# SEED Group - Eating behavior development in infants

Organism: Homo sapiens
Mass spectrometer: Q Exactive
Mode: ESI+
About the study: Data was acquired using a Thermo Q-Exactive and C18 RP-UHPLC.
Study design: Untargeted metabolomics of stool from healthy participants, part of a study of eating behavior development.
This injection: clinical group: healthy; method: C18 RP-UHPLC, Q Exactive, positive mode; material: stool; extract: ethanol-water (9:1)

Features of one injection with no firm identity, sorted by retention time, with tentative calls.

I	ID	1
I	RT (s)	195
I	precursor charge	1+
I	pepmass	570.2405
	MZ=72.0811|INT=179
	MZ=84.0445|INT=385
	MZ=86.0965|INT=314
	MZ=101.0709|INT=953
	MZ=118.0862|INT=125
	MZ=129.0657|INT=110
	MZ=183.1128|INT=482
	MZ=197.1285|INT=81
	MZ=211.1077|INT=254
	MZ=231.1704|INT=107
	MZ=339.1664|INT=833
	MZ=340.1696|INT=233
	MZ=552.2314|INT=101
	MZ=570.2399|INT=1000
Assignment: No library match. No formula scored well. Neutral losses: H2O to 552.2314. Small ions: 101.0709 C4H9N2O+, 86.0965 C5H12N+, 84.0445 C4H6NO+.

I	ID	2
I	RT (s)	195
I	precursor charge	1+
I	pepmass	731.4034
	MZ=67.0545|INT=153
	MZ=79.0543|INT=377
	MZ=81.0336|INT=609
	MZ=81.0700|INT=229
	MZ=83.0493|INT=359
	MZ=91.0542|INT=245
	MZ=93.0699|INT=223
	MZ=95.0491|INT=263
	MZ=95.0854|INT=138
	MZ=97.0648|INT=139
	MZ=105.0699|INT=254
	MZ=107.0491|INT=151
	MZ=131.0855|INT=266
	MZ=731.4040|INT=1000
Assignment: Tentative composition C31H64NaO17+. This ion alone may not settle the call.

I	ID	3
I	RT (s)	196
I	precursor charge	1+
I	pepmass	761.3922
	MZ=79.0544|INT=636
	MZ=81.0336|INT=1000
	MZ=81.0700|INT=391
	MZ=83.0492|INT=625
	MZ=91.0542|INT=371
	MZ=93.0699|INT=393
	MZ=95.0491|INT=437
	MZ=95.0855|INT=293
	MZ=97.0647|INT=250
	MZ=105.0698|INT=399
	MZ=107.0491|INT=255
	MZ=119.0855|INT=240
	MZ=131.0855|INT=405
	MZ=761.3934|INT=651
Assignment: Likely HO-PEG16-OH, OCCOCCOCCOCCOCCOCCOCCOCCOCCOCCOCCOCCOCCOCCOCCOCCO (C32H66O17, [M+K]+). This ion alone may not settle the call.

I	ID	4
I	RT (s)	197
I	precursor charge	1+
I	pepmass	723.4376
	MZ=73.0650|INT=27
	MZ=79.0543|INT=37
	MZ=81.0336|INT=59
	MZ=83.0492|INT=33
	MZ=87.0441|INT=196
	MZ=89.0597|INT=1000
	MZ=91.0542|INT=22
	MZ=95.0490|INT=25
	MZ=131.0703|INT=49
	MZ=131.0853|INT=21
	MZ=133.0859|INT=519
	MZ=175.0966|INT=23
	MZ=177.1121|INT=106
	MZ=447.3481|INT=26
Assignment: Likely HO-PEG16-OH, OCCOCCOCCOCCOCCOCCOCCOCCOCCOCCOCCOCCOCCOCCOCCOCCO (C32H66O17, [M+H]+). This scan alone may not settle the call.
Possible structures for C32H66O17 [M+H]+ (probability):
  HO-PEG16-OH, OCCOCCOCCOCCOCCOCCOCCOCCOCCOCCOCCOCCOCCOCCOCCOCCO 0.86
  none of these 0.14

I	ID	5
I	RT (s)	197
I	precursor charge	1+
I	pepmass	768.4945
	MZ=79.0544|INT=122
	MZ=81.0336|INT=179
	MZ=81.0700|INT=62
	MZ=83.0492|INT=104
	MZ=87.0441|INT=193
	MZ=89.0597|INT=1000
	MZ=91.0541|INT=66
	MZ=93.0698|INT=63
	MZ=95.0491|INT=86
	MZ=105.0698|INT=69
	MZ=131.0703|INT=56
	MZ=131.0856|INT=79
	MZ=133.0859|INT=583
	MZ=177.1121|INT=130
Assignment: C34H74NO17+; most likely C34H70O17 as [M+NH4]+. No structure assigned. Likely class: Organooxygen compounds. This scan alone may not settle the call.

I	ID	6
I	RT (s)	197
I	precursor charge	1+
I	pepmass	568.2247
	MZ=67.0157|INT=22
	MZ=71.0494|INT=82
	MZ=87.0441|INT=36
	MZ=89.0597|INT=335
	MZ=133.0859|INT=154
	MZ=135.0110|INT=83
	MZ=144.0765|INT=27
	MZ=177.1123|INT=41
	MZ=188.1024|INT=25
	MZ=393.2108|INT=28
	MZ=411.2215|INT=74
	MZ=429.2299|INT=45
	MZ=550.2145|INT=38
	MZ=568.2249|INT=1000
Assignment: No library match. No formula scored well. Neutral losses: H2O to 550.2145. Small ions: 89.0597 C4H9O2+, 87.0441 C4H7O2+, 71.0494 C4H7O+.

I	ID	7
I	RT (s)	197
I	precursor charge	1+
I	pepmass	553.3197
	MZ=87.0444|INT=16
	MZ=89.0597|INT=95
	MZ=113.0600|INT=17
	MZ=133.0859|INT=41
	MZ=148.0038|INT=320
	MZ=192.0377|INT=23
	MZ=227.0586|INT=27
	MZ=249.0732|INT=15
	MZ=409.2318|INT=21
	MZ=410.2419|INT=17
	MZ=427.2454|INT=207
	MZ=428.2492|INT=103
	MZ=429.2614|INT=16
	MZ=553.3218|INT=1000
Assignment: Tentative composition C24H50NaO12+. This ion alone may not settle the call.

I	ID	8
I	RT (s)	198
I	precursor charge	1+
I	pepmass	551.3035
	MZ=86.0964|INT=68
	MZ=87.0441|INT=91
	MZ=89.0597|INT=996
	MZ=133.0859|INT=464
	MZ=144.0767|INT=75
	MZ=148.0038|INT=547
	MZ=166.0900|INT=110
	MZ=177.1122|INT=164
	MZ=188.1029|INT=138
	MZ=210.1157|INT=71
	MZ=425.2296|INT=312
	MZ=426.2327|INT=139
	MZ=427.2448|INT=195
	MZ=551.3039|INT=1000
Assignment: C24H48NaO12+; most likely C24H48O12 as [M+Na]+. No structure assigned. This ion alone may not settle the call.

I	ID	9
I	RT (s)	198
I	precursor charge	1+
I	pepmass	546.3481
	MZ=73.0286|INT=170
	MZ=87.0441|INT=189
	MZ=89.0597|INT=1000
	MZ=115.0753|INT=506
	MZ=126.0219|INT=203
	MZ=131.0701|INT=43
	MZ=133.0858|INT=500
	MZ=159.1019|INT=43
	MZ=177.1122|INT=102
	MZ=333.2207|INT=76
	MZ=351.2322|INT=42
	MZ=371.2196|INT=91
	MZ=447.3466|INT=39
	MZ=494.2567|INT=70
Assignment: Tentatively C=COCCOCCOCCOCCOCCOCCOCCOCCOCCOCCOCCO (C24H48O12, [M+NH4]+).
Possible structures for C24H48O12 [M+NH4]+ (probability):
  C=COCCOCCOCCOCCOCCOCCOCCOCCOCCOCCOCCO 0.51
  none of these 0.49

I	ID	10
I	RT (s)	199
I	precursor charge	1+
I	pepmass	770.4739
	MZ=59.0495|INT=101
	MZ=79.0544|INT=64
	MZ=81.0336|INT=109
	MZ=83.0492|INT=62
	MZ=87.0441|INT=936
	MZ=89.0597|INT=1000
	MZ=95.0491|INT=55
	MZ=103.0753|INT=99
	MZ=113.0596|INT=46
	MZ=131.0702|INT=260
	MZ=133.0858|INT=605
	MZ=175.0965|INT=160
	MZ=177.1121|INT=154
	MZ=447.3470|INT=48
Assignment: Tentative composition C33H72NO18+.

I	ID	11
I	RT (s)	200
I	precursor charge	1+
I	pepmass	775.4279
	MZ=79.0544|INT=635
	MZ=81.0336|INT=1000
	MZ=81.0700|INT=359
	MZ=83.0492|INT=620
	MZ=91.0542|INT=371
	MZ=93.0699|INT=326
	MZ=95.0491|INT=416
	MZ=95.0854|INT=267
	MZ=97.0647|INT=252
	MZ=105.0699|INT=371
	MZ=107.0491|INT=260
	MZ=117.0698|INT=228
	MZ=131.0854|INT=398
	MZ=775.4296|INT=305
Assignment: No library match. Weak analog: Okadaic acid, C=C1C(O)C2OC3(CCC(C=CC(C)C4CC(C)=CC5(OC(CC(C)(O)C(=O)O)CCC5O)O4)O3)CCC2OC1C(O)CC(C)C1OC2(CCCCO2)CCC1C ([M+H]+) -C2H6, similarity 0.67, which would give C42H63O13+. No formula scored well. Small ions: 83.0492 C5H7O+, 81.0336 C5H5O+, 79.0544 C6H7+.

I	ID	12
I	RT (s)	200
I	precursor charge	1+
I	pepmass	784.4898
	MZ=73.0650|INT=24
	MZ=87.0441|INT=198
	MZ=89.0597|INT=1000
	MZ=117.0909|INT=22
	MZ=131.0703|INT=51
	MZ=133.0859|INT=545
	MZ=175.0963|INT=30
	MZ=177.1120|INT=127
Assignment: Likely HO-PEG17-OH, OCCOCCOCCOCCOCCOCCOCCOCCOCCOCCOCCOCCOCCOCCOCCOCCOCCO (C34H70O18, [M+NH4]+). Likely class: Organooxygen compounds.
Possible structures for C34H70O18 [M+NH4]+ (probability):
  HO-PEG17-OH, OCCOCCOCCOCCOCCOCCOCCOCCOCCOCCOCCOCCOCCOCCOCCOCCOCCO 0.87
  none of these 0.13

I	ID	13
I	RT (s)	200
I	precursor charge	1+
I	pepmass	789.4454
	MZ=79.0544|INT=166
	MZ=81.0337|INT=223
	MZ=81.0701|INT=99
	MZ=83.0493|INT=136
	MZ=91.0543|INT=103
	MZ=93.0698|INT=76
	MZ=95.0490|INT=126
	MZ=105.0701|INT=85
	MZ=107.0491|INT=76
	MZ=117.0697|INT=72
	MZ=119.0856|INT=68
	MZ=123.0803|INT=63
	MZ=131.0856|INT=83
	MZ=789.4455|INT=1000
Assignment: Likely HO-PEG17-OH, OCCOCCOCCOCCOCCOCCOCCOCCOCCOCCOCCOCCOCCOCCOCCOCCOCCO (C34H70O18, [M+Na]+). Likely class: Organooxygen compounds. This ion alone may not settle the call.

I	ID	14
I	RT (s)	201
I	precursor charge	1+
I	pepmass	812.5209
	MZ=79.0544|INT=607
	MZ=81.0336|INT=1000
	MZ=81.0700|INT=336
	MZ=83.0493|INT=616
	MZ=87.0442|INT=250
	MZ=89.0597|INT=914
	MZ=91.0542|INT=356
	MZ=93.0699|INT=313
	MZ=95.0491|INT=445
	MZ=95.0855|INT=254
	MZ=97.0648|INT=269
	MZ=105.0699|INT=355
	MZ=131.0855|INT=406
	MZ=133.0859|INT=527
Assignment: C36H78NO18+; most likely C36H74O18 as [M+NH4]+. No structure assigned. Likely class: Organooxygen compounds. This scan alone may not settle the call.
Possible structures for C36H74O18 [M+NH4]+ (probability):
  CCC(COCCOCCOCCOCCOCCO)(COCCOCCOCCOCCOCCO)COCCOCCOCCOCCOCCO 0.29
  CCC(COCCOCCOCCOCCO)(COCCOCCOCCOCCO)COCCOCCOCCOCCOCCOCCOCCO (in silico) 0.04
  CCC(CO)(COCCOCCOCCOCCOCCOCCOCCO)COCCOCCOCCOCCOCCOCCOCCOCCO (in silico) 0.03
  none of these 0.64

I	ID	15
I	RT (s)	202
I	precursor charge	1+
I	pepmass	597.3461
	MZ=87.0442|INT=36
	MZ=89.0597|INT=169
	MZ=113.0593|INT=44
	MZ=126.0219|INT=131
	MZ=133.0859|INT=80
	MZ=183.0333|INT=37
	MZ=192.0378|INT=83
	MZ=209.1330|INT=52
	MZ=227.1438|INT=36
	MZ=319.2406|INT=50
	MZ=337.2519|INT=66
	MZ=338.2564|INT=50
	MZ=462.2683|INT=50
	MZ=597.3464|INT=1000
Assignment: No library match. No formula scored well. Small ions: 89.0597 C4H9O2+, 87.0442 C4H7O2+.

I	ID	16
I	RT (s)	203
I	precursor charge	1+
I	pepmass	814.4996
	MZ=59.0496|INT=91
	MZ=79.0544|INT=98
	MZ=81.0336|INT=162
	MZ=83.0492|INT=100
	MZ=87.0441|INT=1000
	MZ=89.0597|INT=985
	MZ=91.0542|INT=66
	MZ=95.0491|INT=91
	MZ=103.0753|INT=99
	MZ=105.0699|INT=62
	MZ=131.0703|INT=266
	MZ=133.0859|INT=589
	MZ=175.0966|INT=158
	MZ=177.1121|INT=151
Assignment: C35H76NO19+; most likely C35H72O19 as [M+NH4]+. No structure assigned. This scan alone may not settle the call.
Possible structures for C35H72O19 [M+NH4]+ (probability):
  OCCOCCOCCOCCOCCOCCOCCOCCOCCOCCOCCOCCOCCOCCOCCOCCOCC(O)CO (in silico) 0.06
  OCCOCCOCCOCCOCC(COCCOCCOCCO)(COCCOCCOCCOCCO)COCCOCCOCCOCCO 0.04
  none of these 0.90

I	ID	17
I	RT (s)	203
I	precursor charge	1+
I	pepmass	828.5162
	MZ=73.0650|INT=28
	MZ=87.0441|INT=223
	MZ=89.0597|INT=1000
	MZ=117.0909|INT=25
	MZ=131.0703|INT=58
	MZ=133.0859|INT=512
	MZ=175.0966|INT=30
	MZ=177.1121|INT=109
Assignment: Likely OCCOCCOCCOCCOCCOCCOCCOCCOCCOCCOCCOCCOCCOCCOCCOCCOCCOCCO (C36H74O19, [M+NH4]+). Likely class: Organooxygen compounds.
Possible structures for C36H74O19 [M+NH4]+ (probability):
  OCCOCCOCCOCCOCCOCCOCCOCCOCCOCCOCCOCCOCCOCCOCCOCCOCCOCCO 0.70
  none of these 0.30

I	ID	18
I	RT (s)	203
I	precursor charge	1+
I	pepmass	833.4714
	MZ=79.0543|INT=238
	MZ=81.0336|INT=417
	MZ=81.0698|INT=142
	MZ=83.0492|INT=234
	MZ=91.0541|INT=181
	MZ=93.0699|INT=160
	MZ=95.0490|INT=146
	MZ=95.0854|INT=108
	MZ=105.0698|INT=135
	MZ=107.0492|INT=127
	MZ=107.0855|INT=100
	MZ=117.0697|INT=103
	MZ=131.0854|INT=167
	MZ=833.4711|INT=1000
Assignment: Tentatively OCCOCCOCCOCCOCCOCCOCCOCCOCCOCCOCCOCCOCCOCCOCCOCCOCCOCCO (C36H74O19, [M+Na]+). Likely class: Organooxygen compounds. This ion alone may not settle the call.

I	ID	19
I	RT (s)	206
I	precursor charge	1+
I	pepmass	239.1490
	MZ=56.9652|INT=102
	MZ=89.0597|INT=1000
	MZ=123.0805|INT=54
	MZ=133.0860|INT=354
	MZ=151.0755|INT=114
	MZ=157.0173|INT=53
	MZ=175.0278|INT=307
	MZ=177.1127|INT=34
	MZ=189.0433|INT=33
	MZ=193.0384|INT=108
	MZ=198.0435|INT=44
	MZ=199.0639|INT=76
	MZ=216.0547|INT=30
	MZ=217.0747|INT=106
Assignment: [M+H]+ of C10H22O6; a weak lead is pentaethylene glycol, OCCOCCOCCOCCOCCO or something close to it.
Possible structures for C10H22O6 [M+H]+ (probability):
  pentaethylene glycol, OCCOCCOCCOCCOCCO 0.45
  2-[2-[1-[2-(2-hydroxyethoxy)ethoxy]ethoxy]ethoxy]ethanol, CC(OCCOCCO)OCCOCCO 0.03
  none of these 0.52

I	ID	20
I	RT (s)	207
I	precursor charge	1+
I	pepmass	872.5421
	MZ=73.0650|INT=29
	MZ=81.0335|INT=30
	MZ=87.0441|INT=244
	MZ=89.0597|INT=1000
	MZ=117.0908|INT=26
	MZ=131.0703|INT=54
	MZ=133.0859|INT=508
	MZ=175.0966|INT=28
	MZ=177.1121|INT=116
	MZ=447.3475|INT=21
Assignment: Likely OCCOCCOCCOCCOCCOCCOCCOCCOCCOCCOCCOCCOCCOCCOCCOCCOCCOCCOCCO (C38H78O20, [M+NH4]+). Likely class: Organooxygen compounds.
Possible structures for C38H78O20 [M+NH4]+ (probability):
  OCCOCCOCCOCCOCCOCCOCCOCCOCCOCCOCCOCCOCCOCCOCCOCCOCCOCCOCCO 0.73
  none of these 0.27

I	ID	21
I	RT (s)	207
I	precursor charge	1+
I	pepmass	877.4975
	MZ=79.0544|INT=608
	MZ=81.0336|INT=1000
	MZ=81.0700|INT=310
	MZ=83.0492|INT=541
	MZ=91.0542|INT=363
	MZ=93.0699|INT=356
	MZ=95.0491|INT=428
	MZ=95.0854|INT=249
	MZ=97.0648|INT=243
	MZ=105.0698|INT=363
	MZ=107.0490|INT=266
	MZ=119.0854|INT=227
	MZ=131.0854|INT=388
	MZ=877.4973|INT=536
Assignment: Tentative composition C40H77O20+. This ion alone may not settle the call.

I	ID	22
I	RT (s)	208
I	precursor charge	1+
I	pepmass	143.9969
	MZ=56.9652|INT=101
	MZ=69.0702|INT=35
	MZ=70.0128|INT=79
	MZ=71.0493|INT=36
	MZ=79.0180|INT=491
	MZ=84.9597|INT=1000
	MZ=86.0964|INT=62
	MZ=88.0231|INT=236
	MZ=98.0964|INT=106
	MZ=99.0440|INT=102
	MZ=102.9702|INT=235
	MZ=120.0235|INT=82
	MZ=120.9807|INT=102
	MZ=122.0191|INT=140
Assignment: Likely inorganic or metal-containing ion. This scan alone may not settle the call.

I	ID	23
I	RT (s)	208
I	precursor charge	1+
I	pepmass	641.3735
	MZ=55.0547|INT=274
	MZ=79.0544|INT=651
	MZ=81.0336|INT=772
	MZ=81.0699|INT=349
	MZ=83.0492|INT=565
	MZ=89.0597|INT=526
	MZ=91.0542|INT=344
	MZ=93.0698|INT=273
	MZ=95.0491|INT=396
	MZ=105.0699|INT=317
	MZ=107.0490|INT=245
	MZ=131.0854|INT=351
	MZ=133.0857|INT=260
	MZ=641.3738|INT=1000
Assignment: Tentative composition C30H57O14+. This ion alone may not settle the call.

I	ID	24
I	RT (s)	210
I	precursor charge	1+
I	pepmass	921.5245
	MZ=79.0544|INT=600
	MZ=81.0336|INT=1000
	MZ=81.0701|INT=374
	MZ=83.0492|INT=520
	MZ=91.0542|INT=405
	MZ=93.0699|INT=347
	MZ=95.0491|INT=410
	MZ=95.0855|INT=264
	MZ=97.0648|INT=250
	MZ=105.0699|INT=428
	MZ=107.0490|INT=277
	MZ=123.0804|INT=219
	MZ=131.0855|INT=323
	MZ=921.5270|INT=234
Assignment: Tentatively OCCOCCOCCOCCOCCOCCOCCOCCOCCOCCOCCOCCOCCOCCOCCOCCOCCOCCOCCOCCO (C40H82O21, [M+Na]+). This scan alone may not settle the call.
Possible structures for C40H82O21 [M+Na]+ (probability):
  OCCOCCOCCOCCOCCOCCOCCOCCOCCOCCOCCOCCOCCOCCOCCOCCOCCOCCOCCOCCO 0.60
  none of these 0.40

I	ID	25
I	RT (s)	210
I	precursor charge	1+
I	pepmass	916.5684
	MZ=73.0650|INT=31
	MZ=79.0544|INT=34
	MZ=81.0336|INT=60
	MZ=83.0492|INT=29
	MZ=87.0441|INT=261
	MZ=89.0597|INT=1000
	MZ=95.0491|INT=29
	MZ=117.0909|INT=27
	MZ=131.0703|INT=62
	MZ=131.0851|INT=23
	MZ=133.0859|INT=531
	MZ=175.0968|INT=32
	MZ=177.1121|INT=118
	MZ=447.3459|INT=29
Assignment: Likely OCCOCCOCCOCCOCCOCCOCCOCCOCCOCCOCCOCCOCCOCCOCCOCCOCCOCCOCCOCCO (C40H82O21, [M+NH4]+). This scan alone may not settle the call.
Possible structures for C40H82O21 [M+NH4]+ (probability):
  OCCOCCOCCOCCOCCOCCOCCOCCOCCOCCOCCOCCOCCOCCOCCOCCOCCOCCOCCOCCO 0.72
  none of these 0.28

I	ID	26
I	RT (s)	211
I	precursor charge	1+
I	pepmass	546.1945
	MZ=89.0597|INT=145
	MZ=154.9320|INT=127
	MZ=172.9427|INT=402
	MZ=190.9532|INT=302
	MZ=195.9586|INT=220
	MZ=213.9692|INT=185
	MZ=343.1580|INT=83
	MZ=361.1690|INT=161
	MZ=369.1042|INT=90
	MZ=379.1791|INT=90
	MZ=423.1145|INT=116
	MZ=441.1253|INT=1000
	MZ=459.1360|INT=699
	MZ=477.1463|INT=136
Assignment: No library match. No formula scored well. Small ions: 89.0597 C4H9O2+.

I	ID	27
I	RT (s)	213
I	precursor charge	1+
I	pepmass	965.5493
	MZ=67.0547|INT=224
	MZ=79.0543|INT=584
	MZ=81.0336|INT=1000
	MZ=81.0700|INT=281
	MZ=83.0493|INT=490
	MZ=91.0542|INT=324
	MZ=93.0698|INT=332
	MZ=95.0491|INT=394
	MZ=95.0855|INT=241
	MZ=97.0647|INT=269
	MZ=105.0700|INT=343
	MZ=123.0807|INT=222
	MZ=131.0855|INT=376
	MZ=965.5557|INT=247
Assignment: C44H85O22+; most likely C22H42O11 as [2M+H]+. No structure assigned. This ion alone may not settle the call.

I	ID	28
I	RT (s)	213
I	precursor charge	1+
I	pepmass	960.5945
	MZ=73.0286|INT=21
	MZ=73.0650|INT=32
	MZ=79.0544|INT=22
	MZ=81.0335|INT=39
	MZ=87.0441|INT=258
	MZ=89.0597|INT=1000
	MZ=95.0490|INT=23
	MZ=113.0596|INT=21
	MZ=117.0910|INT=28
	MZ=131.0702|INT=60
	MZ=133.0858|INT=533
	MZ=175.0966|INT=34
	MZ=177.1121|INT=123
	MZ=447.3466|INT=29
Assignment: Likely OCCOCCOCCOCCOCCOCCOCCOCCOCCOCCOCCOCCOCCOCCOCCOCCOCCOCCOCCOCCOCCO (C42H86O22, [M+NH4]+). Likely class: Organooxygen compounds. This scan alone may not settle the call.
Possible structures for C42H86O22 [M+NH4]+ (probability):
  OCCOCCOCCOCCOCCOCCOCCOCCOCCOCCOCCOCCOCCOCCOCCOCCOCCOCCOCCOCCOCCO 0.72
  none of these 0.28

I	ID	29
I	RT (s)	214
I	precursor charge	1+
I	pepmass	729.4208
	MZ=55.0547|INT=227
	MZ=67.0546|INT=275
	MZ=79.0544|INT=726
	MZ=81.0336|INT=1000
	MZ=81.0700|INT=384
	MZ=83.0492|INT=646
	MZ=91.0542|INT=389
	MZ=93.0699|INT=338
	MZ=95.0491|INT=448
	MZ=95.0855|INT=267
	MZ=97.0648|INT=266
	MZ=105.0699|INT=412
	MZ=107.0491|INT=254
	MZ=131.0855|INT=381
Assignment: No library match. Formula candidates: C41H61O11+, score 0.66. The first would be C41H60O11 as [M+H]+. Small ions: 83.0492 C5H7O+, 81.0336 C5H5O+, 79.0544 C6H7+.
